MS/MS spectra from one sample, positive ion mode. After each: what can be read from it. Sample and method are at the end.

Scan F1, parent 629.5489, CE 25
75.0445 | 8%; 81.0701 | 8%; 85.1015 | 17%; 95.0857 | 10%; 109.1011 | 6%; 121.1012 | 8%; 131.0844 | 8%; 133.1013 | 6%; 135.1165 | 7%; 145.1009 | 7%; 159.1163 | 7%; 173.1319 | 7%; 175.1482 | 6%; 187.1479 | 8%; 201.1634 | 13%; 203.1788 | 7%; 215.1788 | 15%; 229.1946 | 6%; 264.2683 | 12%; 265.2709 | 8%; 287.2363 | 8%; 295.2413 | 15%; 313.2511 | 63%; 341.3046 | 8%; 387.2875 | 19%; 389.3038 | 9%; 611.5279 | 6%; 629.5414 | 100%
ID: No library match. No formula scored well. Fragments with one fitting formula: 145.1009 C11H13+, 135.1165 C10H15+, 133.1013 C10H13+, 121.1012 C9H13+, 109.1011 C8H13+, 95.0857 C7H11+, 85.1015 C6H13+, 81.0701 C6H9+, 75.0445 C3H7O2+. tR 12.8 min.

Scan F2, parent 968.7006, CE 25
264.2680 | 1% [C18H34N+]; 806.6458 | 1%; 968.6973 | 100% [C52H99NNaO13+ (precursor)]
ID: Likely the lipid Hex2Cer 40:1;O2 (C52H99NO13, [M+Na]+). Another ion of the same compound would help confirm this. Estimated probability 0.90. tR 12.8 min.

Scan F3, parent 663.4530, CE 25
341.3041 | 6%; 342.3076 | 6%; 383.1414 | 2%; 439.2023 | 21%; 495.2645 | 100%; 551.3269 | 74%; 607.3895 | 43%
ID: [M+H]+ of C42H63O4P; best candidate, uncertain: Tris(2,4-di-tert-butylphenyl)phosphate, CC(C)(C)c1ccc(OP(=O)(Oc2ccc(C(C)(C)C)cc2C(C)(C)C)Oc2ccc(C(C)(C)C)cc2C(C)(C)C)c(C(C)(C)C)c1. tR 12.9 min.

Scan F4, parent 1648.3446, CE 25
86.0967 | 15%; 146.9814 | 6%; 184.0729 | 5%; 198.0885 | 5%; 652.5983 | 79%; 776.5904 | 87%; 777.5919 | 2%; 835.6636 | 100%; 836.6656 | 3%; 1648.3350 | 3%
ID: Ion formula probably C94H186N4NaO12P2+. Another ion of the same compound would help confirm this. Some main peaks are unassigned, so the spectrum may be mixed. tR 12.7 min.

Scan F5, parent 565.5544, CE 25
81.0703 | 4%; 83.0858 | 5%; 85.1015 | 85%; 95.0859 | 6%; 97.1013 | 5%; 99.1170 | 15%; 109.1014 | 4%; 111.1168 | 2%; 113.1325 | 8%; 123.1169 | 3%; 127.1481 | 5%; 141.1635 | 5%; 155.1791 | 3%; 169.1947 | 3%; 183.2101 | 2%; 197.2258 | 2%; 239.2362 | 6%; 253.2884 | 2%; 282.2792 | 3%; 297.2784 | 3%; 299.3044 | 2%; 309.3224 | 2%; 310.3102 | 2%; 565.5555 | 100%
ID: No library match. Formula candidates: C37H73O3+ (score 0.90, explains 85%). If right, neutral C37H72O3, [M+H]+. Assuming C37H73O3+: peaks explained: 239.2362 C16H31O+, 141.1635 C10H21+, 127.1481 C9H19+, 113.1325 C8H17+, 109.1014 C8H13+, 99.1170 C7H15+, 97.1013 C7H13+, 95.0859 C7H11+, 85.1015 C6H13+, 83.0858 C6H11+, 81.0703 C6H9+. tR 12.7 min.

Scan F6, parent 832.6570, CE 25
86.0968 | 15% [C5H12N+]; 104.1072 | 3%; 184.0729 | 100% [C5H15NO4P+]; 264.2683 | 4% [C18H34N+]; 390.3720 | 5% [C26H48NO+]; 426.3193 | 3%; 441.3354 | 5%; 517.8515 | 8%; 518.3546 | 3%; 612.6064 | 25% [C42H78NO+]; 613.6095 | 6%; 630.6171 | 16% [C42H80NO2+]; 631.6211 | 4%; 792.5554 | 7%; 803.1196 | 12%; 803.6196 | 8%; 832.6572 | 40% [C50H91NO6P+ (precursor)]
ID: Ion formula probably C50H91NO6P+. Another ion of the same compound would help confirm this. Estimated probability 0.54. tR 12.7 min.

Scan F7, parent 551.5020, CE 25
81.0702 | 10% [C6H9+]; 83.0859 | 10% [C6H11+]; 85.1015 | 12% [C6H13+]; 95.0857 | 17% [C7H11+]; 97.1013 | 6% [C7H13+]; 99.1171 | 1% [C7H15+]; 109.1012 | 10% [C8H13+]; 111.1167 | 2% [C8H15+]; 123.1167 | 7% [C9H15+]; 125.1322 | 2% [C9H17+]; 137.1323 | 3% [C10H17+]; 139.1481 | 1% [C10H19+]; 151.1480 | 1% [C11H19+]; 165.1630 | 1% [C12H21+]; 184.0728 | 1%; 221.2252 | 2%; 239.2364 | 13% [C16H31O+]; 257.2472 | 1% [C16H33O2+]; 327.0768 | 1%; 383.1390 | 3%; 439.2026 | 9%; 440.2083 | 1%; 495.2647 | 16%; 496.2674 | 1%; 551.5016 | 100% [C35H67O4+ (precursor)]
ID: The ion is C35H67O4+. Estimated probability 1.00. tR 12.8 min.

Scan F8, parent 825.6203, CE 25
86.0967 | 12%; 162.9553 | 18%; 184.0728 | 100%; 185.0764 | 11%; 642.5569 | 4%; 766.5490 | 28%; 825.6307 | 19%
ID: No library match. No formula scored well. Precursor loses C3H9N to 766.5490. Fragments with one fitting formula: 86.0967 C5H12N+. tR 12.8 min.

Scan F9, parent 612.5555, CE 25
81.0704 | 7% [C6H9+]; 83.0859 | 7% [C6H11+]; 85.1015 | 6% [C6H13+]; 95.0857 | 11% [C7H11+]; 97.1013 | 5% [C7H13+]; 109.1012 | 7% [C8H13+]; 111.1166 | 2%; 121.1007 | 4% [C9H13+]; 123.1168 | 3%; 135.1161 | 4%; 137.1319 | 2%; 239.2362 | 5% [C16H31O+]; 247.2410 | 3%; 262.2529 | 5% [C18H32N+]; 264.2680 | 71% [C18H34N+]; 265.2510 | 6%; 313.2728 | 100%; 339.2886 | 87% [C21H39O3+]; 357.0678 | 2%; 577.5175 | 82% [C37H69O4+ loss of H2O + NH3]
ID: The ion is C37H74NO5+. Estimated probability 1.00. tR 12.8 min.

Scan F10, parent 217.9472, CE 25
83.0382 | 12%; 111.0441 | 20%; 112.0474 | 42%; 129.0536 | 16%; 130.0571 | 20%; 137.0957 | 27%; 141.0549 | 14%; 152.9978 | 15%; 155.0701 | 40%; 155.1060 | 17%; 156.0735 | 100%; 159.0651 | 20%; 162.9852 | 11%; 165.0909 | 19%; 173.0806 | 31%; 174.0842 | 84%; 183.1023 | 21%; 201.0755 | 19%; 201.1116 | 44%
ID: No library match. No formula scored well. tR 12.7 min.

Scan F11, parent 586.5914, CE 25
236.2367 | 5% [C16H30N+]; 264.2678 | 100% [C18H34N+]; 313.2729 | 11%; 340.3574 | 2%; 551.5015 | 5%; 586.5906 | 25% [C40H76NO+ (precursor)]
ID: C40H76NO+; most likely C40H79NO3 as [M+H-2H2O]+. No structure assigned. Likely class: Sphingolipids. Estimated probability 0.85. tR 12.8 min.

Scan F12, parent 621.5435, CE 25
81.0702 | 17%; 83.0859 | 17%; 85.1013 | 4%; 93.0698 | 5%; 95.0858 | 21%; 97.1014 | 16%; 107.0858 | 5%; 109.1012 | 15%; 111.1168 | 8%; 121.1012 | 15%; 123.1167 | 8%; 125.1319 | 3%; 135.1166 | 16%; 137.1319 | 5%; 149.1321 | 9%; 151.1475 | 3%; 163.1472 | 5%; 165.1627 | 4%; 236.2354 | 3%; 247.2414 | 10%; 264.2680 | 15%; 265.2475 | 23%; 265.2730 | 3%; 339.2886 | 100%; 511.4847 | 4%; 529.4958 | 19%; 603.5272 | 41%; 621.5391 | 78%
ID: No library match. No formula scored well. Fragments with one fitting formula: 149.1321 C11H17+, 135.1166 C10H15+, 123.1167 C9H15+, 121.1012 C9H13+, 111.1168 C8H15+, 109.1012 C8H13+, 97.1014 C7H13+, 95.0858 C7H11+, 83.0859 C6H11+, 81.0702 C6H9+. tR 12.9 min.

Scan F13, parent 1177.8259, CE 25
126.0549 | 15% [C6H8NO2+]; 138.0544 | 10% [C7H8NO2+]; 144.0655 | 12% [C6H10NO3+]; 168.0657 | 4% [C8H10NO3+]; 184.0732 | 6%; 186.0758 | 40% [C8H12NO4+]; 204.0863 | 100% [C8H14NO5+]; 214.1948 | 2%; 266.2843 | 5% [C18H36N+]; 284.2944 | 14% [C18H38NO+]; 302.3047 | 5% [C18H40NO2+]; 366.1398 | 5% [C14H24NO10+]; 366.3741 | 3%; 589.5170 | 2%; 614.6196 | 4%; 632.6322 | 98%; 650.6438 | 43%
ID: C62H117N2O18+; most likely C62H116N2O18 as [M+H]+. No structure assigned. Likely class: Sphingolipids. Estimated probability 0.74. tR 12.7 min.
Possible structures for C62H116N2O18 [M+H]+ (probability): GA2 d18:0/24:1, CCCCCCCCC=CCCCCCCCCCCCCCC(=O)NC(COC1OC(CO)C(OC2OC(CO)C(OC3OC(CO)C(O)C(O)C3NC(C)=O)C(O)C2O)C(O)C1O)C(O)CCCCCCCCCCCCCCC (0.15); GA2 d20:0/22:1, CCCCCCCCC=CCCCCCCCCCCCC(=O)NC(COC1OC(CO)C(OC2OC(CO)C(OC3OC(CO)C(O)C(O)C3NC(C)=O)C(O)C2O)C(O)C1O)C(O)CCCCCCCCCCCCCCCCC (0.10); not listed (0.75)

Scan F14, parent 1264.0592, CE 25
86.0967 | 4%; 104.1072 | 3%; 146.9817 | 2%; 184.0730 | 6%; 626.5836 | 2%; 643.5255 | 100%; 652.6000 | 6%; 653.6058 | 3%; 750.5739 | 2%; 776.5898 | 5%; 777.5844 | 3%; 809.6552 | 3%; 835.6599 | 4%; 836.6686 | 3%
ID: Ion formula probably C78H144NaO10+. Another ion of the same compound would help confirm this. Some main peaks are unassigned, so the spectrum may be mixed. tR 12.9 min.

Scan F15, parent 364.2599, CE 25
84.0812 | 2%; 266.2834 | 79% [C18H36N+ loss of H3PO4]; 364.2599 | 100% [C18H39NO4P+ (precursor)]
ID: Ion formula probably C18H39NO4P+. Possibly formed in the source. Estimated probability 0.89. tR 12.8 min.

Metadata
Source: Homo sapiens
MS platform: ABI Sciex 6600 TripleTOF
Genotype: circLARP2 knockout
Material: Cultured cells
Strain: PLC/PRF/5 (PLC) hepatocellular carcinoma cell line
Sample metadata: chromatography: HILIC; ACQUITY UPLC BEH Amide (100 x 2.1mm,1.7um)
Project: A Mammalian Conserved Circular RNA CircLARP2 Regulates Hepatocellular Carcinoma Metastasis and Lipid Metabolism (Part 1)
